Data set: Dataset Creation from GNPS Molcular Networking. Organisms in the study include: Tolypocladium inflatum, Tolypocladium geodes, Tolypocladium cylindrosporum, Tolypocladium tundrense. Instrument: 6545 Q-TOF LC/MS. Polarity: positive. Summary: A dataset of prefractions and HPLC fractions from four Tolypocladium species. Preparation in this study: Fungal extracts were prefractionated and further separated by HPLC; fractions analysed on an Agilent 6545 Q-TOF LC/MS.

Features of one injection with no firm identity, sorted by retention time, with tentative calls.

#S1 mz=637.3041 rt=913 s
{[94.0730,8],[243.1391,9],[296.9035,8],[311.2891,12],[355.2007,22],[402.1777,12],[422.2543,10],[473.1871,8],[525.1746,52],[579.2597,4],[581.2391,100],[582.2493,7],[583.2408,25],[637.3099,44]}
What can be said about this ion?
Precursor loses C4H8 to 581.2391. Best ion formula, uncertain: C23H46N6NaO13+. A better scan would help confirm this. Estimated probability 0.75.

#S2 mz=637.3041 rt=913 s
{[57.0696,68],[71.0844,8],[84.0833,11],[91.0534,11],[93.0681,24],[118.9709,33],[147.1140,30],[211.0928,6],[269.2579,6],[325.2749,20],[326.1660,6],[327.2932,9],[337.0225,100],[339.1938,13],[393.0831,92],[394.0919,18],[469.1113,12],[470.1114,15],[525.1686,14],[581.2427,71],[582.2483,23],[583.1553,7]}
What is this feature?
Precursor loses C4H8 to 581.2427. Best ion formula, uncertain: C23H46N6NaO13+. Estimated probability 0.76.

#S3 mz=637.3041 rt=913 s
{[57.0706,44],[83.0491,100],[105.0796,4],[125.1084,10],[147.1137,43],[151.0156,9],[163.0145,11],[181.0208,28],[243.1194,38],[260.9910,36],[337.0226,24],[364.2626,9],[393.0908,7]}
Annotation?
Main product ions: 83.0491 C5H7O+, 57.0706 C4H9+. [M+Na]+ of C23H46N6O13; a weak lead is Neomycin, NCC1OC(OC2C(CO)OC(OC3C(O)C(N)CC(N)C3OC3OC(CN)C(O)C(O)C3N)C2O)C(N)C(O)C1O or something close to it. Class: Organooxygen compounds. Estimated probability 0.65.
Chance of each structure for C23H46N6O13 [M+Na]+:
- Neomycin, NCC1OC(OC2C(CO)OC(OC3C(O)C(N)CC(N)C3OC3OC(CN)C(O)C(O)C3N)C2O)C(N)C(O)C1O (43%)
- NCC1OC(OC2C(CO)OC(OC3C(O)C(N)CC(N)C3OC3OC(CN)C(O)C(O)C3N)C2O)C(N)(O)CC1O (4%)
- other (53%)

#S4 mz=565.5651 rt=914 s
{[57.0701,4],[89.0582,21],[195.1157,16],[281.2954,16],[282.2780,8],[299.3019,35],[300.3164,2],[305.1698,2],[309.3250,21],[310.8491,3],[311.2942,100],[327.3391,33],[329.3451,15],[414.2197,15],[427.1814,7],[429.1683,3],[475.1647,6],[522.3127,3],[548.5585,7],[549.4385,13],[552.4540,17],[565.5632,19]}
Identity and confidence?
Best ion formula, uncertain: C36H73N2O2+.

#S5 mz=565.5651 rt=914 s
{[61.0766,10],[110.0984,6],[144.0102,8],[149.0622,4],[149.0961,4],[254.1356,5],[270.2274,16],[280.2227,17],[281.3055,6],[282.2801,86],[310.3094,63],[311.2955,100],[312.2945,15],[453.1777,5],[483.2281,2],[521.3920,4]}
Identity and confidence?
Best ion formula, uncertain: C36H73N2O2+. A better scan would help confirm this. Estimated probability 0.75.
Chance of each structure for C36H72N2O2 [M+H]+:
- N-[2-(hexadecanoylamino)ethyl]octadecanamide, CCCCCCCCCCCCCCCCCC(=O)NCCNC(=O)CCCCCCCCCCCCCCC (11%)
- other (89%)

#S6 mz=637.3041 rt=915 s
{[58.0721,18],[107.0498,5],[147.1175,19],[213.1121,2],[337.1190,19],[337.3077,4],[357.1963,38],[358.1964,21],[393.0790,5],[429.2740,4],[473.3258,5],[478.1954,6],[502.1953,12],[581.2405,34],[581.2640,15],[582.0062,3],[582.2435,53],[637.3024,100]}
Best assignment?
Precursor loses C4H8 to 581.2405. Fragments: 581.2640 C35H39FNaO5+, 581.2405 C33H35FN2NaO5+. Best ion formula, uncertain: C37H43FN2NaO5+. Estimated probability 0.53.

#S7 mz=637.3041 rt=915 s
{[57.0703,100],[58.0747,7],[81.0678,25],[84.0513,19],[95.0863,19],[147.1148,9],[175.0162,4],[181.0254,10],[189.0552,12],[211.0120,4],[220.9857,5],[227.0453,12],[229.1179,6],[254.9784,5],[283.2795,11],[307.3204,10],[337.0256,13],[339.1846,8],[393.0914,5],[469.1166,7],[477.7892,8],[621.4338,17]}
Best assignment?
[M+Na]+ of C23H46N6O13; a weak lead is Neomycin, NCC1OC(OC2C(CO)OC(OC3C(O)C(N)CC(N)C3OC3OC(CN)C(O)C(O)C3N)C2O)C(N)C(O)C1O or something close to it. A better scan would help confirm this. Estimated probability 0.57.
Chance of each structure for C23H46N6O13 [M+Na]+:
- Neomycin, NCC1OC(OC2C(CO)OC(OC3C(O)C(N)CC(N)C3OC3OC(CN)C(O)C(O)C3N)C2O)C(N)C(O)C1O (57%)
- other (43%)

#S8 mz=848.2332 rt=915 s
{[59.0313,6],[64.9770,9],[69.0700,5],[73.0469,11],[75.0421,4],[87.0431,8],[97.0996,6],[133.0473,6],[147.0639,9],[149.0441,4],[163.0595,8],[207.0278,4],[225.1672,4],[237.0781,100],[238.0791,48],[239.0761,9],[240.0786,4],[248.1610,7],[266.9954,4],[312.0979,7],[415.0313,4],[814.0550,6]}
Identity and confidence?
By mass alone: 87.0431 C4H7O2+, 69.0700 C5H9+.

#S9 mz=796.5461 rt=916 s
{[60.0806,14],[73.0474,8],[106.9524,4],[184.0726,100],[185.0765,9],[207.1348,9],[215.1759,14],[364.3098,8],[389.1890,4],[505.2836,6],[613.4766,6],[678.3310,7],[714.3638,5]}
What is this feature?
Ion C44H79NO9P+, likely [M+H]+ of C44H78NO9P; structure open. Class: Glycerophospholipids. Estimated probability 0.85.

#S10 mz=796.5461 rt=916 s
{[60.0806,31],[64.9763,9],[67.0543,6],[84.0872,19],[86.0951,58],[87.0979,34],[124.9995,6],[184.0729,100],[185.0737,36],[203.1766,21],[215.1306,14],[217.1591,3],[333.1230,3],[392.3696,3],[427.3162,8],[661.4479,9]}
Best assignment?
Assigned ions: 427.3162 C21H48O6P+, 184.0729 C5H15NO4P+, 124.9995 C2H6O4P+, 60.0806 C3H10N+. Ion C44H79NO9P+, likely [M+H]+ of C44H78NO9P; structure open.

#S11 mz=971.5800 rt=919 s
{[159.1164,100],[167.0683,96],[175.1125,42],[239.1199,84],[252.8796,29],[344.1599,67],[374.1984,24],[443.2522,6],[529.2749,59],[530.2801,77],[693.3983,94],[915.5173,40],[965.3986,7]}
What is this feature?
Precursor loses C4H8 to 915.5173. By mass alone: 159.1164 C12H15+.

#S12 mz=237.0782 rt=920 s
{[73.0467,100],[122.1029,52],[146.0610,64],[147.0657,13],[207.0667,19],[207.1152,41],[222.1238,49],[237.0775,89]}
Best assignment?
Likely siloxane background ion. A better scan would help confirm this. Estimated probability 0.93.

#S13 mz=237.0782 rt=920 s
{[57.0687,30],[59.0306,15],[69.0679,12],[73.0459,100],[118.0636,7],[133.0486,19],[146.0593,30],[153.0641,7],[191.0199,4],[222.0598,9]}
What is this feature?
Likely siloxane background ion. Estimated probability 0.95.

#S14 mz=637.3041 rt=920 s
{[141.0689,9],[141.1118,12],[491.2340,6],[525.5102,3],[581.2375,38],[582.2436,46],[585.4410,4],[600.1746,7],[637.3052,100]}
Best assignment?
[M+Na]+ of C23H46N6O13; a weak lead is Neomycin, NCC1OC(OC2C(CO)OC(OC3C(O)C(N)CC(N)C3OC3OC(CN)C(O)C(O)C3N)C2O)C(N)C(O)C1O or something close to it. A better scan would help confirm this. Estimated probability 0.54.
Chance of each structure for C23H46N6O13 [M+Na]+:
- Neomycin, NCC1OC(OC2C(CO)OC(OC3C(O)C(N)CC(N)C3OC3OC(CN)C(O)C(O)C3N)C2O)C(N)C(O)C1O (54%)
- other (46%)

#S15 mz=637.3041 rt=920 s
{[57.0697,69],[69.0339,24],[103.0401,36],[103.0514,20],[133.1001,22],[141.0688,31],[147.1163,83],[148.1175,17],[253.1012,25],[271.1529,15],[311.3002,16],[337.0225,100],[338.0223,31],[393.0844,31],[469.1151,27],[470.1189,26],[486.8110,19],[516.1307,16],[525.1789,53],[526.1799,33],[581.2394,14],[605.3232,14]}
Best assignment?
Precursor loses C4H8 to 581.2394. [M+Na]+ of C23H46N6O13; a weak lead is Neomycin, NCC1OC(OC2C(CO)OC(OC3C(O)C(N)CC(N)C3OC3OC(CN)C(O)C(O)C3N)C2O)C(N)C(O)C1O or something close to it. Class: Organooxygen compounds. Estimated probability 0.61.
Chance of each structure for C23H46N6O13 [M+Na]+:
- Neomycin, NCC1OC(OC2C(CO)OC(OC3C(O)C(N)CC(N)C3OC3OC(CN)C(O)C(O)C3N)C2O)C(N)C(O)C1O (61%)
- other (39%)
